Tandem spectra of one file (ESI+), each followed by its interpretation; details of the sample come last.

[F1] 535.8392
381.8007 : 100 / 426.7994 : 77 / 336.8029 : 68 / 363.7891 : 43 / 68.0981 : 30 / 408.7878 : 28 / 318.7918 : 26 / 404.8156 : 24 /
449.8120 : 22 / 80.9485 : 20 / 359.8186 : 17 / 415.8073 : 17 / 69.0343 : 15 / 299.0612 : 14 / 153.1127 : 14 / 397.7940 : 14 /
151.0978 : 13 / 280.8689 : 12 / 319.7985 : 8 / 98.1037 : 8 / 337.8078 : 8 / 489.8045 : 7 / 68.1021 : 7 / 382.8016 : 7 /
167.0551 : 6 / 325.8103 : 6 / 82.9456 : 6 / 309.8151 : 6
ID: Reads as inorganic or metal-containing ion. Confidence 0.80. It comes off at 6.8 min.

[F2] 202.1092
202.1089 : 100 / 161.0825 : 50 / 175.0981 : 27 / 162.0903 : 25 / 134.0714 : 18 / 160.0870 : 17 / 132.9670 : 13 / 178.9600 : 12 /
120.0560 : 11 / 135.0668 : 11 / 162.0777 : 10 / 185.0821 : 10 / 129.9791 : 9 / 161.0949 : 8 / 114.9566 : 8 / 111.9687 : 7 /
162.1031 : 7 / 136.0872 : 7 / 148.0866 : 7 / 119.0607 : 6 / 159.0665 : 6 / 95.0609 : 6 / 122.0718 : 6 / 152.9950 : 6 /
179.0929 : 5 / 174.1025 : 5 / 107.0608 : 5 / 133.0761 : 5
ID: Mass differences fit NH3 to 185.0821, HCN to 175.0981. Tentative composition C10H12N5+. This spectrum alone may not be enough to confirm it. Confidence 0.80. It comes off at 6.9 min.

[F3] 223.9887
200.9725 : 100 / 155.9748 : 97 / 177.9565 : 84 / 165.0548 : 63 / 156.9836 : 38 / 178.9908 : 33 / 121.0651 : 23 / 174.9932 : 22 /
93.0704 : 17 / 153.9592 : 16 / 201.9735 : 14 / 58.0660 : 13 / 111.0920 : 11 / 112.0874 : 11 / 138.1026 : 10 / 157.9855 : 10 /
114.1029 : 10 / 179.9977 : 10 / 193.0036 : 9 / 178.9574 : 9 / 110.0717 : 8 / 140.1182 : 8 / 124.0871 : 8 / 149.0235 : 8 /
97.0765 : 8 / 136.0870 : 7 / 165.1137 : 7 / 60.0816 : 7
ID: Reads as inorganic or metal-containing ion. This scan alone may not settle the call. Confidence 0.78. It comes off at 6.9 min.

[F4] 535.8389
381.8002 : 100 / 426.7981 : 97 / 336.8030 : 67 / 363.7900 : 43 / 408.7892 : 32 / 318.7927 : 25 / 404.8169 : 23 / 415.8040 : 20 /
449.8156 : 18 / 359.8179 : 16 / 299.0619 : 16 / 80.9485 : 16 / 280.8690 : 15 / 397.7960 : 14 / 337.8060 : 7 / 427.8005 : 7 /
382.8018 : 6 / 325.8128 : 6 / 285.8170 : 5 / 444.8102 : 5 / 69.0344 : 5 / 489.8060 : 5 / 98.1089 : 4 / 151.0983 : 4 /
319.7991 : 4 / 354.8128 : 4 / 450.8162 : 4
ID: Reads as inorganic or metal-containing ion. Confidence 0.80. It comes off at 7.0 min.

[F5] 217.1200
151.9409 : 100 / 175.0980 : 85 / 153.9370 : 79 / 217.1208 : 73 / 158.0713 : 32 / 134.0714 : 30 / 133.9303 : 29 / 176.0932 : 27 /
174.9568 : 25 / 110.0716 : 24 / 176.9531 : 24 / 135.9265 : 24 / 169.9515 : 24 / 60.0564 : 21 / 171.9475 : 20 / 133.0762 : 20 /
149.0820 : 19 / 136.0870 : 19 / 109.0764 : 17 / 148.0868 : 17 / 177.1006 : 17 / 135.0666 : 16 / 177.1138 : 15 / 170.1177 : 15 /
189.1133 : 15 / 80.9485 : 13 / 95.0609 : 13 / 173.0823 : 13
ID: Tentative composition C10H13N6+. This spectrum alone may not be enough to confirm it. Confidence 0.75. It comes off at 6.9 min.

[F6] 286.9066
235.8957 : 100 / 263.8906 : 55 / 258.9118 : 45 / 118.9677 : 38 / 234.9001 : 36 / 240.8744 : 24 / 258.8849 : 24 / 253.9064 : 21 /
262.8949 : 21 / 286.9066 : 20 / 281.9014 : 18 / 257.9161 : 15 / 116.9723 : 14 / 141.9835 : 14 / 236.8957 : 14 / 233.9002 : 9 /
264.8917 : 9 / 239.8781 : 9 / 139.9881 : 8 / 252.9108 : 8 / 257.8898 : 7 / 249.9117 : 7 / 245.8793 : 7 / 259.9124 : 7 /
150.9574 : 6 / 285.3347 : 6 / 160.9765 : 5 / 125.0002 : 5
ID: Reads as inorganic or metal-containing ion. Confidence 0.80. It comes off at 6.8 min.

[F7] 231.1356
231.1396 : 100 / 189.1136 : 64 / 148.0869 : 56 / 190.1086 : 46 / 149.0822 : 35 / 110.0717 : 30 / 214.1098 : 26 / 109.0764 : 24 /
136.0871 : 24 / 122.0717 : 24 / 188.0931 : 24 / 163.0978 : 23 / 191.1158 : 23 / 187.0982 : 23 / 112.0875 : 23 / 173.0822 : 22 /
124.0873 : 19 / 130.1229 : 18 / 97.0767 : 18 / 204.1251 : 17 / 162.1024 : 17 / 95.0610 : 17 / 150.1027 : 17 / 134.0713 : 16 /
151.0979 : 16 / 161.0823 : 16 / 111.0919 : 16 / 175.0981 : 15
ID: Mass differences fit NH3 to 214.1098, HCN to 204.1251. Small ions: 148.0869 C8H10N3+, 136.0871 C7H10N3+, 122.0717 C6H8N3+, 110.0717 C5H8N3+, 109.0764 C6H9N2+. It comes off at 6.8 min.

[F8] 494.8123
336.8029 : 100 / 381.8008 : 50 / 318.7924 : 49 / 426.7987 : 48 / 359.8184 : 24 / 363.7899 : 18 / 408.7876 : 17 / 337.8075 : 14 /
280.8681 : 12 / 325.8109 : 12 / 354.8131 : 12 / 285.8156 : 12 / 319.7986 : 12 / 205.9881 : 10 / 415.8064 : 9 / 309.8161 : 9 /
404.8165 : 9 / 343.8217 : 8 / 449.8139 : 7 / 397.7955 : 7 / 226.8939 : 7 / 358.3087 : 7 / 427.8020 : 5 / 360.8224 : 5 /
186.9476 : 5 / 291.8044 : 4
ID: Reads as inorganic or metal-containing ion. Confidence 0.80. It comes off at 6.8 min.

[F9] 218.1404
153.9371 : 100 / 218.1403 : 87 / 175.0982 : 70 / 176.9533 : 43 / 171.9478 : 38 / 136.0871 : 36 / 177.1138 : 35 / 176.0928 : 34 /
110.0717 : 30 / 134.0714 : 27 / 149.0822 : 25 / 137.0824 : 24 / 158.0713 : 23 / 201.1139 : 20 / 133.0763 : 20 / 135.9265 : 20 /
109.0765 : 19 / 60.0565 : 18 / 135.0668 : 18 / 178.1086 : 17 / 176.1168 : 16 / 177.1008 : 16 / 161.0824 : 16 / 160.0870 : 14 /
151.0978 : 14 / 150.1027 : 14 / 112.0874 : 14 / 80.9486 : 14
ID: Mass differences fit NH3 to 201.1139, C3H6 to 176.0928. Tentative composition C11H16N5+. This spectrum alone may not be enough to confirm it. Confidence 0.67. It comes off at 6.8 min.

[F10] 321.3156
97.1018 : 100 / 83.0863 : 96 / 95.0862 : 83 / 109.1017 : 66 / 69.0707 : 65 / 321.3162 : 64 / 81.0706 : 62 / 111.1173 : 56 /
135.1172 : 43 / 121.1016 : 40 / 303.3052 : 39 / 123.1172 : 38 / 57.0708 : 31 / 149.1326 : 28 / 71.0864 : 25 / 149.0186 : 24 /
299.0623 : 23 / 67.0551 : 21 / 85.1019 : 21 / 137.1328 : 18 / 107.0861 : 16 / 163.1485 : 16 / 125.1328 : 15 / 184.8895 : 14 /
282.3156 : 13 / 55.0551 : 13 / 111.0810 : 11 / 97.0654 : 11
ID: Mass differences fit H2O to 303.3052. Tentative composition C22H41O+. This scan alone may not settle the call. Confidence 0.88. It comes off at 6.8 min.

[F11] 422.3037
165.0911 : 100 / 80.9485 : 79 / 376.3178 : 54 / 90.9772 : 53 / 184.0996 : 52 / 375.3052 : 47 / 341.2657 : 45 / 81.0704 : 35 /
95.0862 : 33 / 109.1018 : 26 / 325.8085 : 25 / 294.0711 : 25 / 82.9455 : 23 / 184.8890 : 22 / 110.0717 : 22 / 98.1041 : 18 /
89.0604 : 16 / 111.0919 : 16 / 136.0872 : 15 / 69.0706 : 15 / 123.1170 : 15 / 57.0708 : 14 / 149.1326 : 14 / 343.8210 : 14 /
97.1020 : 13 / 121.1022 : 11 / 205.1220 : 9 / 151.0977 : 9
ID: Small ions: 110.0717 C5H8N3+, 109.1018 C8H13+, 95.0862 C7H11+, 89.0604 C4H9O2+, 81.0704 C6H9+. It comes off at 7.0 min.

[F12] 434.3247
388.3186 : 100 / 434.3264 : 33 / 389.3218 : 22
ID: Tentative composition C24H45NNaO4+. This ion alone may not settle the call. Confidence 0.84. It comes off at 6.8 min.

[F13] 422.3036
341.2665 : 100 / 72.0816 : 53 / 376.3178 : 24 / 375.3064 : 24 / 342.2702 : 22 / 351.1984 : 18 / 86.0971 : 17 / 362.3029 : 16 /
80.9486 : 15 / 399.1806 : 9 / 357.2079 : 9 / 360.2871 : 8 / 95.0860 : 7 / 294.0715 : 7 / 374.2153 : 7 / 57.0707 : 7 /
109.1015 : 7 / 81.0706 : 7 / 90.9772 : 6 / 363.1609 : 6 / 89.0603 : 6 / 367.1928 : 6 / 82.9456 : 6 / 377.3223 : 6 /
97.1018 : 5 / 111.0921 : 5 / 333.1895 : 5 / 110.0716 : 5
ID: Small ions: 109.1015 C8H13+, 95.0860 C7H11+, 86.0971 C5H12N+, 81.0706 C6H9+, 72.0816 C4H10N+. It comes off at 6.8 min.

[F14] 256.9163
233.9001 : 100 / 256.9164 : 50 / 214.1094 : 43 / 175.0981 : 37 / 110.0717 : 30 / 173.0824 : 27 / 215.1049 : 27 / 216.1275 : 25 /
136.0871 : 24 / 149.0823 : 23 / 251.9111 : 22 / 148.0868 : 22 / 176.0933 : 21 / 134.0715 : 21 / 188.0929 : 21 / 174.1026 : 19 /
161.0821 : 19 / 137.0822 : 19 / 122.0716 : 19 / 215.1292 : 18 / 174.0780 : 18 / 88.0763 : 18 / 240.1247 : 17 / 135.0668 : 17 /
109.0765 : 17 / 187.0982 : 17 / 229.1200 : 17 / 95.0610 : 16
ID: Not annotated. It comes off at 6.8 min.

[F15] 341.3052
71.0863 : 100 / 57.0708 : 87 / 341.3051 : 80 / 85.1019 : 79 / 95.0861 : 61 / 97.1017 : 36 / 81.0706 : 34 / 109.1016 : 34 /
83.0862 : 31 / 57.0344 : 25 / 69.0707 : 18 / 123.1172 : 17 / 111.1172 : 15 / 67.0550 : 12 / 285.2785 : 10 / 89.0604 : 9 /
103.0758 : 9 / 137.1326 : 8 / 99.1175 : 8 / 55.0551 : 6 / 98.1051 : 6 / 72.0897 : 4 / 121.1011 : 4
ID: Fragments: 95.0861 C7H11+, 85.1019 C6H13+, 71.0863 C5H11+, 57.0708 C4H9+. Probably MG 18:0, C21H42O4, as [M+H-H2O]+. Confidence 0.81. It comes off at 6.8 min.

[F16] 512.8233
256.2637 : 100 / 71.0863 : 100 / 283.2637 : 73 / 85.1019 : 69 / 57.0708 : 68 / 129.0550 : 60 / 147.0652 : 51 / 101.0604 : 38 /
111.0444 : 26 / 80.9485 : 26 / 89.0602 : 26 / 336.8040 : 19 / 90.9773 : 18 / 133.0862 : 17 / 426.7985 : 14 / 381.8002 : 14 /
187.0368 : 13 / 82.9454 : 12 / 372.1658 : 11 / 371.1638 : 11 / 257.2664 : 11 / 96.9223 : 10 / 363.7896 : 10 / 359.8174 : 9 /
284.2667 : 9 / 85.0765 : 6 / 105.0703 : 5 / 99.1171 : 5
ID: Small ions: 129.0550 C6H9O3+, 111.0444 C6H7O2+, 101.0604 C5H9O2+, 85.1019 C6H13+, 71.0863 C5H11+. It comes off at 6.9 min.

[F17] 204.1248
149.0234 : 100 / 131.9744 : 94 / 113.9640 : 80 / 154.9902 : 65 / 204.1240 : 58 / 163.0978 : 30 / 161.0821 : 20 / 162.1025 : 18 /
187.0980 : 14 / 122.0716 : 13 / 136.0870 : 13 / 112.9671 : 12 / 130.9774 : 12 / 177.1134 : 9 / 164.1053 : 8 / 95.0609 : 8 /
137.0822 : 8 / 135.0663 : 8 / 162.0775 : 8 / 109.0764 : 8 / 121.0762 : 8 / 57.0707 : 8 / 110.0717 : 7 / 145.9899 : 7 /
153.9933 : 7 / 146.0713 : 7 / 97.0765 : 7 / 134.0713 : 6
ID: Mass differences fit NH3 to 187.0980. Tentative composition C10H14N5+. This spectrum alone may not be enough to confirm it. Much of the strong signal is not assigned to this ion. It comes off at 6.9 min.

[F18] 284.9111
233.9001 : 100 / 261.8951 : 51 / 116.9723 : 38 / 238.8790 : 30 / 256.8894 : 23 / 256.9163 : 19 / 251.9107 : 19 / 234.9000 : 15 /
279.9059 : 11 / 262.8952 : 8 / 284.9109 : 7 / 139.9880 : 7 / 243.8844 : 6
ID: Reads as inorganic or metal-containing ion. Confidence 0.80. It comes off at 6.8 min.

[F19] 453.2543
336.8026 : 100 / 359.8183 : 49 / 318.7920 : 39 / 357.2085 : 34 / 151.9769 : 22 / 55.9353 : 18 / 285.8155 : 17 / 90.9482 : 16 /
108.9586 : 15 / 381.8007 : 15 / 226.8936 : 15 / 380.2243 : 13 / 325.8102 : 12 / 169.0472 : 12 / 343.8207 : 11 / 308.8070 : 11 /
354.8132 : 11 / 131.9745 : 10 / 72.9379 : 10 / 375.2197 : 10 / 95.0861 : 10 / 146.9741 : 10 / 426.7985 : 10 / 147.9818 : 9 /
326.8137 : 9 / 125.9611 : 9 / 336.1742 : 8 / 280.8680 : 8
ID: Small ions: 95.0861 C7H11+. It comes off at 6.9 min.

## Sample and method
Mass spectrometer: Q Exactive Plus
Run type: pooled QC
Title: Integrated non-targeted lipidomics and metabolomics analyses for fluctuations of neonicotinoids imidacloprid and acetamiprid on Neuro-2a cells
